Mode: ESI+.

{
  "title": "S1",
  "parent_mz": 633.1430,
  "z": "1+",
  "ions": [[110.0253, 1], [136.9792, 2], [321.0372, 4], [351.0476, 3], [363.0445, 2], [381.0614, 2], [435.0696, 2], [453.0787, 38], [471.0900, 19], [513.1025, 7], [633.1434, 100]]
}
Tentatively Lutonarin, O=c1cc(-c2ccc(O)c(O)c2)oc2cc(OC3OC(CO)C(O)C(O)C3O)c(C3OC(CO)C(O)C(O)C3O)c(O)c12 or a related isomer (C27H30O16, [M+Na]+). Class: Flavonoids. Observed at 133 s.
Structure candidates for C27H30O16 [M+Na]+, most likely first: Lutonarin, O=c1cc(-c2ccc(O)c(O)c2)oc2cc(OC3OC(CO)C(O)C(O)C3O)c(C3OC(CO)C(O)C(O)C3O)c(O)c12 20%; Meloside L, O=c1cc(-c2ccc(O)c(O)c2)oc2cc(O)c(C3OC(CO)C(O)C(O)C3OC3OC(CO)C(O)C(O)C3O)c(O)c12 6%; 2''-O-Galactopyranosylorientin, O=c1cc(-c2ccc(O)c(O)c2)oc2c(C3OC(CO)C(O)C(O)C3OC3OC(CO)C(O)C(O)C3O)c(O)cc(O)c12 4%; something else 70%
Annotated peaks: 321.0372 C16H10NaO6+; 351.0476 C17H12NaO7+; 381.0614 C20H13O8+; 435.0696 C21H16NaO9+ (loss of C6H14O7); 453.0787 C21H18NaO10+ (loss of C6H12O6); 471.0900 C21H20NaO11+ (loss of C6H10O5); 633.1434 precursor

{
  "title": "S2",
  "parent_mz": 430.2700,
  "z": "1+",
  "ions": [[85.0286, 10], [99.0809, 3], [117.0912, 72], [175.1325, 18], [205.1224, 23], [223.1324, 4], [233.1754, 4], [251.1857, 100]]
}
By mass alone: 117.0912 C6H13O2+, 85.0286 C4H5O2+. Formula candidates: C20H42NNaO5P+ 0.20. Observed at 130 s.

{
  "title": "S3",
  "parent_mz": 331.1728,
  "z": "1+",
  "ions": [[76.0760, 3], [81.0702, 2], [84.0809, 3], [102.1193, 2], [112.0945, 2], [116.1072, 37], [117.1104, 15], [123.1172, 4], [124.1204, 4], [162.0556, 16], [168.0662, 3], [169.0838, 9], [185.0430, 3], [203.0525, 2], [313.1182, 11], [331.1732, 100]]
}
The ion is C14H28NaO7+. Another ion of the same compound would help confirm this. Observed at 128 s.

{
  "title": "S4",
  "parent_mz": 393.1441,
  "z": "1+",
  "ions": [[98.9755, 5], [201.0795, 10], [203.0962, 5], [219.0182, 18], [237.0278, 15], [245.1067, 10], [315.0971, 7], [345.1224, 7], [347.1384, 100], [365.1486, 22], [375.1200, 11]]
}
Mass differences fit CO to 365.1486, CH2O2 to 347.1384. Formula candidates: C14H25N4O7S+ 0.19. Observed at 124 s.

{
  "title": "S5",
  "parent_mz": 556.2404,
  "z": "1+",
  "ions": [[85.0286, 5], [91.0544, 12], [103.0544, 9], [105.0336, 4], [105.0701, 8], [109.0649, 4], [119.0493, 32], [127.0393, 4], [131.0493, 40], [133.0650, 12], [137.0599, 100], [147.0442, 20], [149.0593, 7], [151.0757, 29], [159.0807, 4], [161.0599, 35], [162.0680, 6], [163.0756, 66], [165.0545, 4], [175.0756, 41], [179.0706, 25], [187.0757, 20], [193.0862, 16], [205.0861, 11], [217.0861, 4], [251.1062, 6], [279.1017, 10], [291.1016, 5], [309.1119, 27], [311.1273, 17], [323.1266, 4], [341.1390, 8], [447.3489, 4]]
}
Tentatively COc1cc(C(OC2OC(CO)C(O)C(O)C2O)C(CO)Oc2ccc(C=CCO)cc2OC)ccc1O or a related isomer (C26H34O12, [M+NH4]+). Observed at 133 s.
Structure candidates for C26H34O12 [M+NH4]+, most likely first: Citrusin A, COc1cc(C=CCO)ccc1OC(CO)C(O)c1ccc(OC2OC(CO)C(O)C(O)C2O)c(OC)c1 30%; COc1ccc(C(OC2OC(CO)C(O)C(O)C2O)C(CO)Oc2ccc(C=CCO)cc2OC)cc1O 13%; COc1cc(C(OC2OC(CO)C(O)C(O)C2O)C(CO)Oc2ccc(C=CCO)cc2OC)ccc1O 11%; COc1cc(C(O)C(CO)Oc2ccc(C=CCOC3OC(CO)C(O)C(O)C3O)cc2OC)ccc1O 7%; COc1cc(C(O)C(COC2OC(CO)C(O)C(O)C2O)Oc2ccc(C=CCO)cc2OC)ccc1O 7%; something else 32%
Annotated peaks: 85.0286 C4H5O2+; 91.0544 C7H7+; 103.0544 C8H7+; 105.0701 C8H9+; 109.0649 C7H9O+; 119.0493 C8H7O+; 127.0393 C6H7O3+; 131.0493 C9H7O+; 133.0650 C9H9O+; 137.0599 C8H9O2+; 147.0442 C9H7O2+; 149.0593 C9H9O2+; 151.0757 C9H11O2+; 161.0599 C10H9O2+; 163.0756 C10H11O2+; 165.0545 C9H9O3+; 175.0756 C11H11O2+; 179.0706 C10H11O3+; 187.0757 C12H11O2+; 193.0862 C11H13O3+; 205.0861 C12H13O3+; 217.0861 C13H13O3+; 251.1062 C17H15O2+; 279.1017 C18H15O3+; 291.1016 C19H15O3+

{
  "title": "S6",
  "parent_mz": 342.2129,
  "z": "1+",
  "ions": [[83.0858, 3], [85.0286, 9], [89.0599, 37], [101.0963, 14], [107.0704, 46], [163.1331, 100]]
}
Likely CCCCOCCOCCOC1OC(CO)C(O)C(O)C1O or a close isomer (C14H28O8, [M+NH4]+). Observed at 133 s.
Structure candidates for C14H28O8 [M+NH4]+, most likely first: CCCCOCCOCCOC1OC(CO)C(O)C(O)C1O 74%; something else 26%
Annotated peaks: 85.0286 C4H5O2+; 89.0599 C4H9O2+; 101.0963 C6H13O+; 107.0704 C4H11O3+; 163.1331 C8H19O3+ (loss of C6H13NO5)

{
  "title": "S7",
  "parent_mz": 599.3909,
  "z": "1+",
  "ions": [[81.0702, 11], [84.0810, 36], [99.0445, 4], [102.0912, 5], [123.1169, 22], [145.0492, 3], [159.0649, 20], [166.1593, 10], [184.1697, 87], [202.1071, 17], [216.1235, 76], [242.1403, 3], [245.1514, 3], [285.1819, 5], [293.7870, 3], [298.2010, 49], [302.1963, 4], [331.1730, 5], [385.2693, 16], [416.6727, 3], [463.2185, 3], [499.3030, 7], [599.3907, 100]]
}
Best ion formula, uncertain: C31H55N2O9+. Observed at 125 s.
Annotated peaks: 81.0702 C6H9+; 84.0810 C5H10N+; 99.0445 C5H7O2+; 102.0912 C5H12NO+; 123.1169 C9H15+; 159.0649 C7H11O4+; 166.1593 C11H20N+; 184.1697 C11H22NO+; 202.1071 C9H16NO4+; 216.1235 C10H18NO4+; 285.1819 C14H25N2O4+; 298.2010 C16H28NO4+; 302.1963 C15H28NO5+; 331.1730 C11H27N2O9+; 385.2693 C20H37N2O5+; 499.3030 C25H43N2O8+ (loss of C6H12O); 599.3907 precursor

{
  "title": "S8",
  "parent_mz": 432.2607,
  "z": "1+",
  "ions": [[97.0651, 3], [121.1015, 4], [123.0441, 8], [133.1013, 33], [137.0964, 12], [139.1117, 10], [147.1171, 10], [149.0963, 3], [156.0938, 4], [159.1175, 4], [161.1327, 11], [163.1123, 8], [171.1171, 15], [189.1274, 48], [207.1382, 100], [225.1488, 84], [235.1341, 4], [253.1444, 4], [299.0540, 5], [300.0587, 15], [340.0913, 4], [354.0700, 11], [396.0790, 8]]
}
By mass alone: 171.1171 C13H15+, 163.1123 C11H15O+, 161.1327 C12H17+, 147.1171 C11H15+, 137.0964 C9H13O+, 133.1013 C10H13+, 123.0441 C7H7O2+. Formula candidates: C21H38NO8+ 0.43. Observed at 136 s.

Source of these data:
Sample origin: Cucumis melo (melon)
Instrument: Q Exactive
Treatment: Bacillus subtilis 3610 alone
Material: leaves
Time: 5 days
Title: bacterized leaves
